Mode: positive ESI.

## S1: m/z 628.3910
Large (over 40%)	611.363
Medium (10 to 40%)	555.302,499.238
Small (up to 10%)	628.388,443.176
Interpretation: Tentative formulas, best first: C29H58NO13+, score 0.33; C42H50N3O2+, score 0.11. Losses from the precursor: NH3 to 611.363. RT 6.0 min.

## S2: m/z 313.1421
Large (over 40%)	313.145 [C19H21O4+ precursor],149.023 [C8H5O3+],91.054 [C7H7+]
Medium (10 to 40%)	205.085 [C12H13O3+]
Small (up to 10%)	296.201,239.071 [C15H11O3+ loss of C4H10O],59.063
Interpretation: [M+H]+ of C19H20O4; probably Benzyl butyl phthalate, CCCCOC(=O)c1ccccc1C(=O)OCc1ccccc1 or a near isomer. Likely class: Benzene and substituted derivatives. Confidence 0.81. RT 6.0 min.
Structure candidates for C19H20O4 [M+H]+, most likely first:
- Benzyl butyl phthalate, CCCCOC(=O)c1ccccc1C(=O)OCc1ccccc1 45%
- not listed 55%

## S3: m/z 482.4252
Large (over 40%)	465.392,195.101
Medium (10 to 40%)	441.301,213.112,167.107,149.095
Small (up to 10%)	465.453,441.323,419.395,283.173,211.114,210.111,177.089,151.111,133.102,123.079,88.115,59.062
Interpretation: Tentative formulas, best first: C29H56NO4+, score 0.19. RT 6.1 min.

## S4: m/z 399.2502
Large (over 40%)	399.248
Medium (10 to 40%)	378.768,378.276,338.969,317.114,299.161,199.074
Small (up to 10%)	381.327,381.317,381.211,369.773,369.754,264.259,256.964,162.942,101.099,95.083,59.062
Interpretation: Ion formula probably C18H40O7P+. RT 6.1 min.

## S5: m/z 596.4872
Large (over 40%)	596.486 [C35H66NO6+ precursor]
Medium (10 to 40%)	579.461 [C35H63O6+ loss of NH3],561.450 [C35H61O5+ loss of H2O + NH3],309.169 [C17H25O5+],225.111 [C12H17O4+],207.101 [C12H15O3+]
Small (up to 10%)	533.456 [C34H61O4+ loss of CH5NO2],477.393 [C30H53O4+],463.377 [C29H51O4+],421.331 [C26H45O4+],291.160 [C17H23O4+],221.117,211.098,209.154,193.086,179.106 [C11H15O2+],165.090 [C10H13O2+],57.073
Interpretation: Ion formula probably C35H66NO6+. Confidence 0.66. RT 6.4 min.

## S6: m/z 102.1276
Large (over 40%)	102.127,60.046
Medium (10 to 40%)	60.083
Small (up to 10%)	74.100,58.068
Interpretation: Ion formula probably C6H16N+. RT 6.6 min.

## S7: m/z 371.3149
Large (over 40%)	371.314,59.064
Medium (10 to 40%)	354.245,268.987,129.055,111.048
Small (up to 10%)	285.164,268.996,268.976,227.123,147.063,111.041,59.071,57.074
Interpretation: Ion formula probably C22H43O4+. The call may need more than this one scan. RT 6.6 min.

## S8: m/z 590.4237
Large (over 40%)	590.427 [C31H60NO9+ precursor]
Medium (10 to 40%)	573.396 [C31H57O9+ loss of NH3]
Small (up to 10%)	588.523,573.427,447.261 [C22H39O9+],427.293,359.214,335.259,312.229,311.247,291.233 [C19H31O2+],291.221,265.163 [C12H25O6+],177.115,147.075,133.087,89.061,59.062
Interpretation: Tentatively CCCCCCCCCc1ccc(OCCOCCOCCOCCOCCOCCOCCOCCO)cc1 or a related isomer (C31H56O9, [M+NH4]+). Confidence 0.52. RT 6.6 min.
Structure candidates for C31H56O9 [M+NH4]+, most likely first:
- CCCCCCCCCc1ccc(OCCOCCOCCOCCOCCOCCOCCOCCO)cc1 24%
- CCCCCCC(C)(C)c1ccc(OCCOCCOCCOCCOCCOCCOCCOCCO)cc1 11%
- CCCCC(CCCC)c1ccc(OCCOCCOCCOCCOCCOCCOCCOCCO)cc1 4%
- CCC(C)CCC(CC)c1ccc(OCCOCCOCCOCCOCCOCCOCCOCCO)cc1 4%
- not listed 57%

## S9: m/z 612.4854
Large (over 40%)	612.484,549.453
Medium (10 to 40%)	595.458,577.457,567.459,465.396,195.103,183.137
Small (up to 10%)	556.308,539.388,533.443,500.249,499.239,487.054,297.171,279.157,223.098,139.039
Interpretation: Tentative formulas, best first: C35H66NO7+, score 0.62. If right, neutral C35H62O7, [M+NH4]+. Under C35H66NO7+: fragment formulas: 595.458 C35H63O7+, 567.459 C34H63O6+, 549.453 C34H61O5+, 539.388 C31H55O7+, 533.443 C30H61O7+, 297.171 C16H25O5+, 279.157 C16H23O4+, 195.103 C11H15O3+, 183.137 C11H19O2+, 139.039 C7H7O3+. Losses from the precursor: NH3 to 595.458, CH3NO to 567.459. RT 6.7 min.

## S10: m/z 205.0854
Large (over 40%)	149.022 [C8H5O3+ loss of C4H8]
Medium (10 to 40%)	205.084 [C12H13O3+ precursor],121.028 [C7H5O2+ loss of C5H8O]
Interpretation: [M+H-H2O]+ of C12H14O4; probably Monobutyl phthalate, CCCCOC(=O)c1ccccc1C(=O)O or a near isomer. Likely class: Benzene and substituted derivatives. Confidence 0.82. RT 6.8 min.
Structure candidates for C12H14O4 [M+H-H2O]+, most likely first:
- Monobutyl phthalate, CCCCOC(=O)c1ccccc1C(=O)O 39%
- not listed 61%

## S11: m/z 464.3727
Large (over 40%)	464.375 [C28H50NO4+ precursor],74.098 [C4H12N+]
Small (up to 10%)	447.381,447.339,447.119,445.990,429.362,417.327,382.401,354.380,343.028,343.014,165.039,149.020,88.113 [C5H14N+],73.078
Interpretation: Ion formula probably C28H50NO4+. Likely class: Steroids and steroid derivatives. Confidence 0.76. RT 6.8 min.

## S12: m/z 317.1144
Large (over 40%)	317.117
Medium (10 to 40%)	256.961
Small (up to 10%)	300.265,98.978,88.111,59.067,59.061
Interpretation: Small ions: 88.111 C5H14N+, 59.061 C2H7N2+. RT 6.8 min.

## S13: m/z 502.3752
Large (over 40%)	502.376 [C27H52NO7+ precursor]
Medium (10 to 40%)	485.348 [C27H49O7+ loss of NH3],359.208 [C18H31O7+]
Small (up to 10%)	485.409,484.443,359.232,315.186,291.230,224.092,209.119,177.114,165.089,133.086,121.076,111.091,100.112,89.063,88.112
Interpretation: Likely formula C27H48O7 ([M+NH4]+, ion C27H52NO7+). Likely class: Benzene and substituted derivatives. Confidence 0.88. RT 7.0 min.
Structure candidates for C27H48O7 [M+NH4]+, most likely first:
- CCCCCCC(C)(C)c1ccc(OCCOCCOCCOCCOCCOCCO)cc1 13%
- CCCCCCCCCc1ccc(OCCOCCOCCOCCOCCOCCO)cc1 12%
- not listed 75%

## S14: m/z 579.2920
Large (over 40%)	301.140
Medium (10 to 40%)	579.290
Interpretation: Ion formula probably C32H44NaO8+. Confidence 0.68. RT 7.0 min.

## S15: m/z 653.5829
Large (over 40%)	552.536 [C35H70NO3+],534.526 [C35H68NO2+],102.128 [C6H16N+]
Medium (10 to 40%)	653.576 [C39H77N2O5+ precursor],554.542,536.531,264.267 [C18H34N+]
Small (up to 10%)	636.395,553.550,535.524 [C34H67N2O2+],518.520,516.516 [C35H66NO+],334.242,282.276,265.273,252.267,101.106 [C5H13N2+],59.064
Interpretation: Ion formula probably C39H77N2O5+. Confidence 0.53. RT 7.1 min.
Structure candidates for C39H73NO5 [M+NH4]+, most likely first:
- CCCCCCCCCCCCCC=CC(O)C(COC(=O)CCC(C)=O)NC(=O)CCCCCCCCCCCCCCC 15%
- not listed 85%

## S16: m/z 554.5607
Large (over 40%)	536.530
Medium (10 to 40%)	266.274,265.271,264.268 [C18H34N+]
Small (up to 10%)	534.526,518.519,506.520,284.283,283.281,282.279,253.272
Interpretation: Ion formula probably C34H72N3O2+. This ion alone may not settle the call. Confidence 0.52. RT 7.2 min.

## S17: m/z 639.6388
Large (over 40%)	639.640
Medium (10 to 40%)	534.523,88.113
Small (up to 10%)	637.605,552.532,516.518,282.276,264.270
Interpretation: Tentative formulas, best first: C40H83N2O3+, score 0.40. Small ions: 88.113 C5H14N+. RT 7.2 min.

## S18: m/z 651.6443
Large (over 40%)	552.532 [C35H70NO3+ loss of C6H13N],534.524 [C35H68NO2+]
Medium (10 to 40%)	651.650,335.248,334.244,264.269 [C18H34N+]
Small (up to 10%)	573.475,543.460,516.523,516.500,504.507,395.263,282.279 [C18H36NO+],261.108,88.114
Interpretation: Likely the lipid Cer 41:2;O2 (C41H79NO3, [M+NH4]+). Confidence 0.88. RT 7.2 min.

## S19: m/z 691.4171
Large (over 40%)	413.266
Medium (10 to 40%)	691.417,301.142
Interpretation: Ion formula probably C40H60NaO8+. A better scan would help confirm this. Confidence 0.86. RT 7.5 min.

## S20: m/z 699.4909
Large (over 40%)	699.494 [C37H73NaO8P+ precursor]
Medium (10 to 40%)	601.515 [C37H70NaO4+ loss of H3PO4],579.532 [C35H72NaO4+]
Small (up to 10%)	697.279,429.253,120.967
Interpretation: Likely formula C37H73O8P ([M+Na]+, ion C37H73NaO8P+). Likely class: Glycerophospholipids. Confidence 0.80. RT 7.6 min.

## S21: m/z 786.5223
Large (over 40%)	786.528 [C40H78NNaO10P+ precursor]
Medium (10 to 40%)	685.430
Small (up to 10%)	727.515,726.496 [C38H74NNaO8P+ loss of C2H4O2],704.432,699.497,699.478,699.465,603.562,603.521,602.526 [C35H73NO4P+],601.519,581.550 [C37H73O4+],581.528 [C38H70NaO2+],579.529,429.243,207.997 [C3H8NNaO6P+],146.980
Interpretation: Likely formula C40H78NO10P ([M+Na]+, ion C40H78NNaO10P+). Likely class: Glycerophospholipids. Confidence 0.83. RT 7.6 min.

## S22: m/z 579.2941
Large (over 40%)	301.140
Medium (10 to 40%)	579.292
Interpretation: Composition C32H44NaO8+; not identified further. A better scan would help confirm this. Confidence 0.97. RT 7.8 min.

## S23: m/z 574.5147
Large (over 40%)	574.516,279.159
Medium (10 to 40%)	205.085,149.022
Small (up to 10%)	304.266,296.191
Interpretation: Composition C35H69NNaO3+; not identified further. This ion alone may not settle the call. RT 7.8 min.

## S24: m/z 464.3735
Large (over 40%)	464.374 [C28H50NO4+ precursor],74.097 [C4H12N+]
Small (up to 10%)	447.429,341.011,223.065,88.113 [C5H14N+]
Interpretation: Ion formula probably C28H50NO4+. Likely class: Steroids and steroid derivatives. A better scan would help confirm this. Confidence 0.75. RT 7.9 min.

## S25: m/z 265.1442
Large (over 40%)	149.023 [C8H5O3+]
Medium (10 to 40%)	265.143 [C15H21O4+ precursor],205.087 [C12H13O3+ loss of C3H8O]
Small (up to 10%)	223.094 [C12H15O4+ loss of C3H6],191.066,121.029 [C7H5O2+]
Interpretation: Tentatively CCCCOC(=O)c1ccccc1C(=O)OCCC or a related isomer (C15H20O4, [M+H]+). Likely class: Benzene and substituted derivatives. Confidence 0.51. RT 8.1 min.
Structure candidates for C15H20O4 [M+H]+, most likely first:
- CCCCOC(=O)c1ccccc1C(=O)OCCC 26%
- not listed 74%

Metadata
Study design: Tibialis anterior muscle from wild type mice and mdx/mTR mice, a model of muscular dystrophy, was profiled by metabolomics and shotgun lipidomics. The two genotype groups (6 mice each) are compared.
Sample: run type: standard; method: positive mode; material: lipid standards
Project: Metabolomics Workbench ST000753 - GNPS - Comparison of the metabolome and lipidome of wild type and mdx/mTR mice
